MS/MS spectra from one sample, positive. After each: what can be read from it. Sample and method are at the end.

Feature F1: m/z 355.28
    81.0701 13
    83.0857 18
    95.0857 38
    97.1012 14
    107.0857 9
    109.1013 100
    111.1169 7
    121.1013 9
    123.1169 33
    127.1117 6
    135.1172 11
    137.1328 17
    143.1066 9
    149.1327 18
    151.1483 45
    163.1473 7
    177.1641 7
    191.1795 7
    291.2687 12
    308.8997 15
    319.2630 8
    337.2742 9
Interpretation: Small ions: 151.1483 C11H19+, 149.1327 C11H17+, 143.1066 C8H15O2+, 137.1328 C10H17+, 135.1172 C10H15+, 127.1117 C8H15O+, 123.1169 C9H15+, 121.1013 C9H13+, 111.1169 C8H15+, 109.1013 C8H13+, 107.0857 C8H11+, 97.1012 C7H13+, 95.0857 C7H11+, 83.0857 C6H11+, 81.0701 C6H9+. No formula scored well. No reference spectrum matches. Retention time: 623 s.

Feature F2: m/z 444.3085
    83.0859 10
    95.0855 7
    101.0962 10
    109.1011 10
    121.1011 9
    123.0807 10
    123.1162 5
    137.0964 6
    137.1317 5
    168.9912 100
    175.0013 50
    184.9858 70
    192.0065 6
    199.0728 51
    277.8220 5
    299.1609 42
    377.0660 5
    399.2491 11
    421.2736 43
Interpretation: Small ions: 137.0964 C9H13O+, 123.0807 C8H11O+, 121.1011 C9H13+, 109.1011 C8H13+, 101.0962 C6H13O+, 95.0855 C7H11+, 83.0859 C6H11+. No formula scored well. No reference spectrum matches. Retention time: 628 s.

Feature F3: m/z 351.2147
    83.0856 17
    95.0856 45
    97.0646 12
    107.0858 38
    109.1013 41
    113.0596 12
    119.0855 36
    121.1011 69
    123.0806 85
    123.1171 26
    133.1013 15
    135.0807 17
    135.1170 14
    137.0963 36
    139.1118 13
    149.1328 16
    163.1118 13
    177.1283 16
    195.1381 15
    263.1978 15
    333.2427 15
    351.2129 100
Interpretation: Small ions: 163.1118 C11H15O+, 149.1328 C11H17+, 139.1118 C9H15O+, 137.0963 C9H13O+, 135.1170 C10H15+, 135.0807 C9H11O+, 133.1013 C10H13+, 123.1171 C9H15+, 123.0806 C8H11O+, 121.1011 C9H13+, 119.0855 C9H11+, 113.0596 C6H9O2+, 109.1013 C8H13+, 107.0858 C8H11+, 95.0856 C7H11+, 83.0856 C6H11+. No formula scored well. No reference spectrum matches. Retention time: 632 s.

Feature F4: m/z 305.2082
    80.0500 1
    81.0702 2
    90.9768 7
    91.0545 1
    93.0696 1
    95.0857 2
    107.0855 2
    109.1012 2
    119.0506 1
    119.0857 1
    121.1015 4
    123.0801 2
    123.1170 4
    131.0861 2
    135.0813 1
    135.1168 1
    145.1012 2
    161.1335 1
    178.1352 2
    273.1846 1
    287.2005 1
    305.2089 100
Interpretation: Small ions: 135.1168 C10H15+, 123.1170 C9H15+, 121.1015 C9H13+, 109.1012 C8H13+, 107.0855 C8H11+, 95.0857 C7H11+, 93.0696 C7H9+, 91.0545 C7H7+, 81.0702 C6H9+, 80.0500 C5H6N+. Commonly read as 91.0545 (benzyl or tropylium), though other structures fit. No formula scored well. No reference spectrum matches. Retention time: 632 s.

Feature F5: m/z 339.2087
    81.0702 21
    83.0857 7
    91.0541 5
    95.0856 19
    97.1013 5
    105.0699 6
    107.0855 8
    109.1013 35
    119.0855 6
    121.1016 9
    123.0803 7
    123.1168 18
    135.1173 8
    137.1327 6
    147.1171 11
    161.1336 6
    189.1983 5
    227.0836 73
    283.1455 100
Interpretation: Small ions: 147.1171 C11H15+, 137.1327 C10H17+, 135.1173 C10H15+, 123.1168 C9H15+, 121.1016 C9H13+, 119.0855 C9H11+, 109.1013 C8H13+, 107.0855 C8H11+, 105.0699 C8H9+, 97.1013 C7H13+, 95.0856 C7H11+, 83.0857 C6H11+, 81.0702 C6H9+. No formula scored well. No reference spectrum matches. Retention time: 636 s.

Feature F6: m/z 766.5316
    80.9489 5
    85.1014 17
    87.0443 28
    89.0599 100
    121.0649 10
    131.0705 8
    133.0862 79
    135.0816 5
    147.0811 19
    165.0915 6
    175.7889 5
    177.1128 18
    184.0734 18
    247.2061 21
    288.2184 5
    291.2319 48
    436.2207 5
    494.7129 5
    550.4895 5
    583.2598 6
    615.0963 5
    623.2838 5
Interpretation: Small ions: 165.0915 C10H13O2+, 133.0862 C6H13O3+, 131.0705 C6H11O3+, 121.0649 C8H9O+, 89.0599 C4H9O2+, 87.0443 C4H7O2+, 85.1014 C6H13+. Commonly read as 133.0862 (polyethylene glycol unit), 89.0599 (polyethylene glycol unit), though other structures fit. No formula scored well. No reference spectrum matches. Retention time: 637 s.

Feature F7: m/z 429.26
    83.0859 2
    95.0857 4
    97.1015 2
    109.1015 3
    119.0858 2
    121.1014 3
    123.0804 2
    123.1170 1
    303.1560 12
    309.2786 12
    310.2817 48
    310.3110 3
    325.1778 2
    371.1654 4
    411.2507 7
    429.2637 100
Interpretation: Small ions: 121.1014 C9H13+, 109.1015 C8H13+, 95.0857 C7H11+. No formula scored well. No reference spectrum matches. Retention time: 638 s.

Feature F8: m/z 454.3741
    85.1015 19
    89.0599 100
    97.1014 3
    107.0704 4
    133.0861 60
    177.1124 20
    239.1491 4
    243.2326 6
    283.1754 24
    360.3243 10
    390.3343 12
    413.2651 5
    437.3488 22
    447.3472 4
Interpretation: Small ions: 133.0861 C6H13O3+, 89.0599 C4H9O2+, 85.1015 C6H13+. Commonly read as 133.0861 (polyethylene glycol unit), 89.0599 (polyethylene glycol unit), though other structures fit. No formula scored well. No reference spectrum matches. Retention time: 639 s.

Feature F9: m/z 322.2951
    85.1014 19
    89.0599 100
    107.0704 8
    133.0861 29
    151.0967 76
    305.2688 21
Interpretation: Small ions: 151.0967 C6H15O4+, 107.0704 C4H11O3+, 89.0599 C4H9O2+, 85.1014 C6H13+. Commonly read as 89.0599 (polyethylene glycol unit), though other structures fit. No formula scored well. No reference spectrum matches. Retention time: 640 s.

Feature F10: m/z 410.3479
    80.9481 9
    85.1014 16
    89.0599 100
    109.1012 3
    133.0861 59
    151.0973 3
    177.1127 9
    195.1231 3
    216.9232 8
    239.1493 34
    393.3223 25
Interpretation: Small ions: 133.0861 C6H13O3+, 89.0599 C4H9O2+, 85.1014 C6H13+. Commonly read as 133.0861 (polyethylene glycol unit), 89.0599 (polyethylene glycol unit), though other structures fit. No formula scored well. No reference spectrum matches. Retention time: 640 s.

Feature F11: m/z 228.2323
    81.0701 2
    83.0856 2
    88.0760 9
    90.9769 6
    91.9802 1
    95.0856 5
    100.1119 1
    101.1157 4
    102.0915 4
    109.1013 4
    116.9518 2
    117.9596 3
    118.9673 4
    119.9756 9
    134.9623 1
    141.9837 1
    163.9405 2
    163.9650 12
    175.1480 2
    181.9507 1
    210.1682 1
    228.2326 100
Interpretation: Small ions: 102.0915 C5H12NO+, 100.1119 C6H14N+, 88.0760 C4H10NO+, 83.0856 C6H11+. No formula scored well. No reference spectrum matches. Retention time: 642 s.

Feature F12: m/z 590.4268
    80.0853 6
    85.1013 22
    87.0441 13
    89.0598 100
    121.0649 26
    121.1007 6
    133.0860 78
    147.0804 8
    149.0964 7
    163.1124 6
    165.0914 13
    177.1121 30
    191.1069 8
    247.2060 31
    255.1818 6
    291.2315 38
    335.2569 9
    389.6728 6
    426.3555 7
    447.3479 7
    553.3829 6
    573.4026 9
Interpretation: Small ions: 163.1124 C11H15O+, 149.0964 C10H13O+, 133.0860 C6H13O3+, 121.1007 C9H13+, 121.0649 C8H9O+, 89.0598 C4H9O2+, 87.0441 C4H7O2+, 85.1013 C6H13+. Commonly read as 133.0860 (polyethylene glycol unit), 89.0598 (polyethylene glycol unit), though other structures fit. No formula scored well. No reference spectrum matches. Retention time: 642 s.

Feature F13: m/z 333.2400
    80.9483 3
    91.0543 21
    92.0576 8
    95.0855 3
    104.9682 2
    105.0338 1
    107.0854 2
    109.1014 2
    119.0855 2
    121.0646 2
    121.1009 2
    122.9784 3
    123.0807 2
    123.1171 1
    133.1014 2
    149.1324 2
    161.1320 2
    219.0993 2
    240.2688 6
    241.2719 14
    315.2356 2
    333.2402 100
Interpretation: Small ions: 161.1320 C12H17+, 149.1324 C11H17+, 133.1014 C10H13+, 123.1171 C9H15+, 123.0807 C8H11O+, 121.1009 C9H13+, 119.0855 C9H11+, 109.1014 C8H13+, 107.0854 C8H11+, 95.0855 C7H11+, 91.0543 C7H7+. Commonly read as 91.0543 (benzyl or tropylium), though other structures fit. No formula scored well. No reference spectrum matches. Retention time: 644 s.

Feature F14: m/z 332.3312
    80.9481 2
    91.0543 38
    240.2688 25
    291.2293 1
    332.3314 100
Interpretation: Small ions: 91.0543 C7H7+. Commonly read as 91.0543 (benzyl or tropylium), though other structures fit. No formula scored well. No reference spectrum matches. Retention time: 646 s.

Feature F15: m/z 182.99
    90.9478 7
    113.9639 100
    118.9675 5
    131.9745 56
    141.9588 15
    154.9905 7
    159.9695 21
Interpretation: Likely inorganic or metal-containing ion. Confidence 0.80. Retention time: 646 s.

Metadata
Mass spectrometer: Q-Exactive
Run type: medium control
Material: culture dissolved organic matter
Extract: filtered (DOM)
Study: Pseudonitzschia Metabolomes
Keywords: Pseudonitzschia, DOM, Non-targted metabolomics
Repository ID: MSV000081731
